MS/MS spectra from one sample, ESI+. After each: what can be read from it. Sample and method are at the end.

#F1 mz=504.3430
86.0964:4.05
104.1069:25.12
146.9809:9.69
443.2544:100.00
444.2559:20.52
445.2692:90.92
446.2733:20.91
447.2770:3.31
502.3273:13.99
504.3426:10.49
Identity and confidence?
Composition C24H52NNaO6P+; not identified further. Eluted at 7.2 min.

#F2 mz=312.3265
102.0921:6.56 <C5H12NO+>
144.1391:3.21
256.2638:100.00 <C16H34NO+ (C4H8 lost)>
257.2676:15.23
312.3269:67.63 <precursor>
What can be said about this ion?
Ion C20H42NO+, likely [M+H]+ of C20H41NO; structure open. Eluted at 9.3 min.
Possible structures for C20H41NO [M+H]+ (probability): Palmitamide, N-isobutyl-, CCCCCCCCCCCCCCCC(=O)NCC(C)C 9%; N-butylhexadecanamide, CCCCCCCCCCCCCCCC(=O)NCCCC 8%; other 83%

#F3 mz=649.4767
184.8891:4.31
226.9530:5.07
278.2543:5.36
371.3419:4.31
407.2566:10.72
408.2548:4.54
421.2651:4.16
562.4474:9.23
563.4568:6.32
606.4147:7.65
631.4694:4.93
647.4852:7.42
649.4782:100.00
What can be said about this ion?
Best ion formula, uncertain: C35H66N2NaO7+. The call may need more than this one scan. Eluted at 10.3 min.

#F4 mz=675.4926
128.0302:2.09
184.0715:2.47
346.2352:1.83 <C19H33NNaO3+>
433.2676:16.16 <C22H38N2NaO5+>
434.2685:3.49
570.4523:1.68 <C36H60NO4+>
588.4603:12.08
589.4619:5.17
606.4171:4.61
613.4918:1.56 <C36H66N2NaO4+ (CH2O3 lost)>
657.4856:4.18
658.4858:1.88 <C37H67N2NaO6+•>
673.4983:2.65
675.4926:100.00 <precursor>
Which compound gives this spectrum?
Ion C37H68N2NaO7+, likely [M+Na]+ of C37H68N2O7; structure open. Likely class: Carboxylic acids and derivatives. Eluted at 10.4 min.
Possible structures for C37H68N2O7 [M+Na]+ (probability): CCCCCCCC=CC(CCCCCCC(=O)NCC(=O)NC(CO)C(=O)O)OC(=O)CCCCCCCCCCCCCC 44%; CC(C)CCCCCCCC=CCCC(=O)OC(CCCCCCCCCCCC(C)C)CC(=O)NCC(=O)NC(CO)C(=O)O 5%; CCCCCCC=CC(CCCCCCCC(=O)NCC(=O)NC(CO)C(=O)O)OC(=O)CCCCCCCCCCCCCC (in silico) 4%; other 47%

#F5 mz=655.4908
216.9229:1.12
226.9488:1.07
319.2247:7.59
320.2269:2.94
321.2388:1.28 <C18H34NaO3+>
337.2692:1.60 <C19H38NaO3+>
375.2464:2.28
653.4756:2.13
655.4915:100.00 <precursor>
What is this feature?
Ion C39H68NaO6+, likely [M+Na]+ of C39H68O6; structure open. Eluted at 10.6 min.

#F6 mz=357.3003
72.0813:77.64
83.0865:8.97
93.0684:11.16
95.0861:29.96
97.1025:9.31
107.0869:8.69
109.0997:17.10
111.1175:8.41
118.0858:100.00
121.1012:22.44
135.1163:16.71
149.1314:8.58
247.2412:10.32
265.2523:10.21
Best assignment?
Composition C21H41O4+; not identified further. A better scan would help confirm this. Some main peaks are unassigned, so the spectrum may be mixed. Eluted at 8.6 min.

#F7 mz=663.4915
128.0331:3.18
334.2343:1.64 <C18H33NNaO3+>
403.2528:1.21
421.2686:11.74 <C21H38N2NaO5+>
422.2668:2.84
521.4568:9.45 <C33H61O4+>
522.4611:3.12
523.4641:1.09
558.4448:1.97
576.4596:10.62
577.4647:3.12
620.4265:2.31
645.4903:3.18
663.4923:100.00 <precursor>
Identity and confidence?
[M+Na]+ of C36H68N2O7; a weak lead is Topostin D (D640), CCCCCCCCCCCCCC(CC(=O)NCC(=O)NC(CO)C(=O)O)OC(=O)CCCCCCCCCCCC(C)C or something close to it. Likely class: Carboxylic acids and derivatives. Eluted at 10.5 min.
Possible structures for C36H68N2O7 [M+Na]+ (probability): CC(C)CCCCCCCCCCCC(=O)OC(CCCCCCCCCCC(C)C)CC(=O)NCC(=O)NC(CO)C(=O)O 30%; Topostin D (D640), CCCCCCCCCCCCCC(CC(=O)NCC(=O)NC(CO)C(=O)O)OC(=O)CCCCCCCCCCCC(C)C 13%; NAGlySer 15:0/16:0, CCCCCCCCCCCCCCC(=O)OC(CCCCCCCC)CCCCCCC(=O)NCC(=O)NC(CO)C(=O)O 7%; CC(C)CCCCCCCCCCCC(CC(=O)NCC(=O)NC(CO)C(=O)O)OC(=O)CCCCCCCCCCC(C)C (in silico) 3%; other 47%

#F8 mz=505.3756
109.0762:10.16 <C6H9N2+>
124.0863:3.71 <C6H10N3+>
126.1016:7.40 <C6H12N3+>
150.1026:3.83 <C8H12N3+>
153.0664:8.68 <C7H9N2O2+>
170.0922:46.31 <C7H12N3O2+>
171.0955:5.26
180.1129:7.32 <C9H14N3O+>
197.1401:21.04 <C9H17N4O+>
224.1028:11.75 <C10H14N3O3+>
241.1298:86.04 <C10H17N4O3+>
242.1326:9.21
461.3835:5.39 <C27H49N4O2+ (CO2 lost)>
505.3759:100.00 <precursor>
What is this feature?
[M+H]+ of C28H48N4O4; a weak lead is CCCCCCCCC=CCCCCCCCC(=O)NCCC(=O)NC(Cc1cncn1C)C(=O)O or something close to it. Likely class: Carboxylic acids and derivatives. Eluted at 6.9 min.
Possible structures for C28H48N4O4 [M+H]+ (probability): CCCCCCCCC=CCCCCCCCC(=O)NCCC(=O)NC(Cc1cncn1C)C(=O)O 68%; other 32%

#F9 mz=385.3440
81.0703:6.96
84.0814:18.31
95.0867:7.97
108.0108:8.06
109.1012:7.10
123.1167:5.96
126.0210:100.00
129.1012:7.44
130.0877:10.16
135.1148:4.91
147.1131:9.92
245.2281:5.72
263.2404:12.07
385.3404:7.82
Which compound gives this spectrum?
Composition C22H45N2O3+; not identified further. A better scan would help confirm this. Eluted at 6.8 min.

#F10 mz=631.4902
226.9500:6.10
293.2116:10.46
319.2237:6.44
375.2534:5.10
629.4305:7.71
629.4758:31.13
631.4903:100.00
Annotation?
Composition C37H68NaO6+; not identified further. A better scan would help confirm this. Eluted at 10.7 min.

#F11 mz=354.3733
90.9768:3.71
184.8894:6.93
284.2948:37.33 <C18H38NO+ (C5H10 lost)>
285.2963:14.14
354.3747:100.00 <precursor>
What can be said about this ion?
Likely amylamine-C18:0, CCCCCCCCCCCCCCCCCC(=O)NCCCCC or a close isomer (C23H47NO, [M+H]+). Eluted at 10.1 min.
Possible structures for C23H47NO [M+H]+ (probability): amylamine-C18:0, CCCCCCCCCCCCCCCCCC(=O)NCCCCC 24%; N-pentan-3-yloctadecanamide, CCCCCCCCCCCCCCCCCC(=O)NC(CC)CC 9%; N-(3-methylbutyl)octadecanamide, CCCCCCCCCCCCCCCCCC(=O)NCCC(C)C 6%; other 61%

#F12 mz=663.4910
128.0302:4.16
226.9498:2.52
334.2327:1.88
421.2686:15.31 <C21H38N2NaO5+>
422.2723:3.41
521.4564:13.54
522.4597:5.39
576.4567:13.75 <C33H63NNaO5+ (C3H5NO2 lost)>
577.4647:5.08
620.4349:8.29 <C33H61N2NaO7+•>
621.4353:2.58
622.4359:2.09
645.4821:3.62 <C36H66N2NaO6+ (H2O lost)>
663.4917:100.00 <precursor>
What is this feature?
[M+Na]+ of C36H68N2O7; a weak lead is Topostin D (D640), CCCCCCCCCCCCCC(CC(=O)NCC(=O)NC(CO)C(=O)O)OC(=O)CCCCCCCCCCCC(C)C or something close to it. Likely class: Carboxylic acids and derivatives. Eluted at 10.6 min.
Possible structures for C36H68N2O7 [M+Na]+ (probability): CC(C)CCCCCCCCCCCC(=O)OC(CCCCCCCCCCC(C)C)CC(=O)NCC(=O)NC(CO)C(=O)O 30%; Topostin D (D640), CCCCCCCCCCCCCC(CC(=O)NCC(=O)NC(CO)C(=O)O)OC(=O)CCCCCCCCCCCC(C)C 13%; NAGlySer 15:0/16:0, CCCCCCCCCCCCCCC(=O)OC(CCCCCCCC)CCCCCCC(=O)NCC(=O)NC(CO)C(=O)O 7%; CC(C)CCCCCCCCCCCC(CC(=O)NCC(=O)NC(CO)C(=O)O)OC(=O)CCCCCCCCCCC(C)C (in silico) 3%; other 47%

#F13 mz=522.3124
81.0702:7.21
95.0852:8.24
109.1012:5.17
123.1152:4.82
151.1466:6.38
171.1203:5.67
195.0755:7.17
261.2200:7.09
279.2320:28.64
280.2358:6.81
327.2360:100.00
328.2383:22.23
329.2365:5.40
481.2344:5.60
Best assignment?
Small ions: 109.1012 C8H13+, 95.0852 C7H11+, 81.0702 C6H9+. Eluted at 6.8 min.

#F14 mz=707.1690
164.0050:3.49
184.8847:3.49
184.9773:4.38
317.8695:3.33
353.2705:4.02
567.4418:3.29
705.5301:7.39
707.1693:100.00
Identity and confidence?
Likely siloxane background ion. A better scan would help confirm this. Eluted at 10.0 min.

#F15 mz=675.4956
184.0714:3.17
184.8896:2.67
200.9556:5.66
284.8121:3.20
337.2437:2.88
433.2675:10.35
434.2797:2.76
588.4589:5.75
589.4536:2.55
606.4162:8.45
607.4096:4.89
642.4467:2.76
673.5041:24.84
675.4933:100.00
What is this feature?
Composition C37H68N2NaO7+; not identified further. A better scan would help confirm this. Eluted at 10.3 min.

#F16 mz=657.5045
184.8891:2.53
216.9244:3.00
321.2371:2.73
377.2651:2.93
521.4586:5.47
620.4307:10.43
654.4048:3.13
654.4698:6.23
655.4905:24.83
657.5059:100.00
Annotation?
Best ion formula, uncertain: C39H70NaO6+. A better scan would help confirm this. Eluted at 10.6 min.

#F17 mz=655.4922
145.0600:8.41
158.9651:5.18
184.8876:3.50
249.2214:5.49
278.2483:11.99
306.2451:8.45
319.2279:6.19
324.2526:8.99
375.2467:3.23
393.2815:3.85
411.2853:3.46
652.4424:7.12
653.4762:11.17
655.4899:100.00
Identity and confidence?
Best ion formula, uncertain: C39H68NaO6+. A better scan would help confirm this. Eluted at 10.3 min.

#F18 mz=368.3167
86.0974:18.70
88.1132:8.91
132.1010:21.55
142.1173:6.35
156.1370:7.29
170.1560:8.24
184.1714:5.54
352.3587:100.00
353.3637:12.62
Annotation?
Best ion formula, uncertain: C22H42NO3+. Some main peaks are unassigned, so the spectrum may be mixed. Eluted at 8.4 min.

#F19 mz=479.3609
109.0763:12.95 <C6H9N2+>
124.0859:4.61 <C6H10N3+>
126.1015:7.10 <C6H12N3+>
153.0666:7.93 <C7H9N2O2+>
170.0926:46.02 <C7H12N3O2+>
171.0966:4.16
180.1129:5.57 <C9H14N3O+>
197.1386:18.03 <C9H17N4O+>
224.1034:12.04 <C10H14N3O3+>
241.1298:87.79 <C10H17N4O3+>
242.1316:9.54
435.3683:4.46 <C25H47N4O2+ (CO2 lost)>
476.2844:3.90
479.3599:100.00 <precursor>
Best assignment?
Likely CCCCCCCCCCCCCCCC(=O)NCCC(=O)NC(Cc1cncn1C)C(=O)O or a close isomer (C26H46N4O4, [M+H]+). Likely class: Carboxylic acids and derivatives. Eluted at 6.7 min.
Possible structures for C26H46N4O4 [M+H]+ (probability): CCCCCCCCCCCCCCCC(=O)NCCC(=O)NC(Cc1cncn1C)C(=O)O 76%; other 24%

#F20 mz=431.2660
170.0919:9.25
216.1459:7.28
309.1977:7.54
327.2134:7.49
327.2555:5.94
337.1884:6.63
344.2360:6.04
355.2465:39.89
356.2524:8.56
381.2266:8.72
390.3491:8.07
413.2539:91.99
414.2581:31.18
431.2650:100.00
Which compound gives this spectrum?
Precursor loses H2O to 413.2539. Small ions: 170.0919 C7H12N3O2+. Eluted at 7.1 min.

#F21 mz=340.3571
88.0749:2.71 <C4H10NO+>
284.2951:64.45 <C18H38NO+ (C4H8 lost)>
285.2965:11.51
340.3574:100.00 <precursor>
What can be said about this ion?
[M+H]+ of C22H45NO; a weak lead is N-butyloctadecanamide, CCCCCCCCCCCCCCCCCC(=O)NCCCC or something close to it. Eluted at 9.8 min.
Possible structures for C22H45NO [M+H]+ (probability): N-butyloctadecanamide, CCCCCCCCCCCCCCCCCC(=O)NCCCC 13%; other 87%

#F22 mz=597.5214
115.0865:100.00 <C5H11N2O+>
116.0707:19.52 <C5H10NO2+>
133.0974:15.47 <C5H13N2O2+>
159.0744:10.57
223.2063:9.16 <C15H27O+>
319.2243:15.82 <C15H31N2O5+>
319.2723:15.10 <C20H35N2O+>
337.2831:71.73 <C20H37N2O2+>
338.2703:29.57 <C20H36NO3+>
355.2957:54.20 <C20H39N2O3+>
356.2255:12.39
357.3093:13.17 <C20H41N2O3+>
373.3081:13.90
597.5187:46.07 <precursor>
Which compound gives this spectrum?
Ion C35H69N2O5+, likely [M+H]+ of C35H68N2O5; structure open. Likely class: Carboxylic acids and derivatives. Eluted at 10.3 min.
Possible structures for C35H68N2O5 [M+H]+ (probability): CCCCCCCCCCCCC(CC(=O)NC(CCCN)C(=O)O)OC(=O)CCCCCCCCCCCC(C)C (in silico) 7%; CC(C)CCCCCCCCCCCC(=O)OC(CCCCCCCCCC(C)C)CC(=O)NC(CCCN)C(=O)O (in silico) 5%; other 88%

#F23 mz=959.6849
104.1066:7.12 <C5H14NO+>
343.2208:6.37 <C17H31N2O5+>
434.2356:17.99
480.3451:100.00
481.3503:18.10
482.3605:17.79
483.3716:6.00
502.3291:10.39
503.3279:5.19
845.4961:4.50
959.6865:4.23 <precursor>
Best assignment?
Best ion formula, uncertain: C48H101N2O12P2+. Eluted at 7.2 min.

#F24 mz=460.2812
120.9671:11.65
145.9979:5.31 <C2H6NNaO3P+>
176.9928:23.99 <C3H7NaO5P+>
195.0014:7.23
308.3004:4.99
337.2774:6.02
399.2285:5.31 <C19H37NaO5P+ (C2H7NO lost)>
417.2389:100.00 <C19H39NaO6P+ (C2H5N lost)>
418.2419:41.85
419.2427:5.95
460.2849:10.69 <precursor>
Annotation?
A weak lead: LPE O-16:1, C21H44NO6P, [M+Na]+. Eluted at 7.2 min.

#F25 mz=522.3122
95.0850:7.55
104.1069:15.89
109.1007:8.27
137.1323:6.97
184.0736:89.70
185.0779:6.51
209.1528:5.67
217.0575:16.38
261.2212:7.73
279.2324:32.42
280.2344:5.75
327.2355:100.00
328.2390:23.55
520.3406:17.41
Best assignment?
Small ions: 137.1323 C10H17+, 109.1007 C8H13+, 104.1069 C5H14NO+, 95.0850 C7H11+. Eluted at 6.8 min.

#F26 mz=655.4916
216.9217:5.41
319.2230:25.83 <C18H32NaO3+>
320.2301:5.51
337.2753:5.77 <C21H37O3+>
375.2494:12.87 <C21H36NaO4+>
653.4786:2.51
655.4905:100.00 <precursor>
What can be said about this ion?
Ion C39H68NaO6+, likely [M+Na]+ of C39H68O6; structure open. Eluted at 10.6 min.

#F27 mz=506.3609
86.0963:13.71 <C5H12N+>
95.0857:3.45 <C7H11+>
98.9848:3.89 <H4O4P+>
104.1068:53.47 <C5H14NO+>
105.1084:5.23
124.9980:38.89
181.0249:21.69 <C5H10O5P+>
184.0728:77.88 <C5H15NO4P+>
240.1006:33.50
241.1024:3.41
281.1389:3.33
447.2273:3.89
503.3104:3.37
506.3623:100.00 <precursor>
Best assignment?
A weak lead: LPC O-18:2, C26H52NO6P, [M+H]+. Eluted at 7.4 min.

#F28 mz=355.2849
81.0700:53.03 <C6H9+>
93.0697:30.40 <C7H9+>
95.0858:100.00 <C7H11+>
107.0863:29.08 <C8H11+>
109.1012:56.79 <C8H13+>
121.0999:31.62
123.1160:33.57 <C9H15+>
133.1015:44.48 <C10H13+>
147.1160:36.52 <C11H15+>
161.1319:44.24 <C12H17+>
175.1474:28.39 <C13H19+>
245.2262:56.74 <C18H29+>
263.2368:94.58 <C18H31O+ (C3H8O3 lost)>
338.3423:38.26
What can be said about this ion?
Ion C21H39O4+, likely [M+H]+ of C21H38O4; structure open. Eluted at 8.1 min.

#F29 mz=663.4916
128.0309:1.86 <C3H7NNaO3+>
334.2321:1.56
403.2584:1.09 <C21H36N2NaO4+>
421.2665:13.53 <C21H38N2NaO5+>
422.2685:2.36
521.4594:2.34
522.4565:1.15
558.4486:1.17
576.4614:10.92
577.4640:4.87
620.4274:3.61
645.4849:3.77
646.4838:1.50
663.4920:100.00 <precursor>
What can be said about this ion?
[M+Na]+ of C36H68N2O7; a weak lead is Topostin D (D640), CCCCCCCCCCCCCC(CC(=O)NCC(=O)NC(CO)C(=O)O)OC(=O)CCCCCCCCCCCC(C)C or something close to it. Likely class: Carboxylic acids and derivatives. Eluted at 10.6 min.
Possible structures for C36H68N2O7 [M+Na]+ (probability): CC(C)CCCCCCCCCCCC(=O)OC(CCCCCCCCCCC(C)C)CC(=O)NCC(=O)NC(CO)C(=O)O 30%; Topostin D (D640), CCCCCCCCCCCCCC(CC(=O)NCC(=O)NC(CO)C(=O)O)OC(=O)CCCCCCCCCCCC(C)C 11%; NAGlySer 15:0/16:0, CCCCCCCCCCCCCCC(=O)OC(CCCCCCCC)CCCCCCC(=O)NCC(=O)NC(CO)C(=O)O 4%; CC(C)CCCCCCCCCCCC(CC(=O)NCC(=O)NC(CO)C(=O)O)OC(=O)CCCCCCCCCCC(C)C (in silico) 3%; other 52%

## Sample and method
Source given for the study: food metagenome
MS platform: maXis
Method: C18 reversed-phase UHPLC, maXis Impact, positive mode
Extract: ethanol
Material: turkey
Study: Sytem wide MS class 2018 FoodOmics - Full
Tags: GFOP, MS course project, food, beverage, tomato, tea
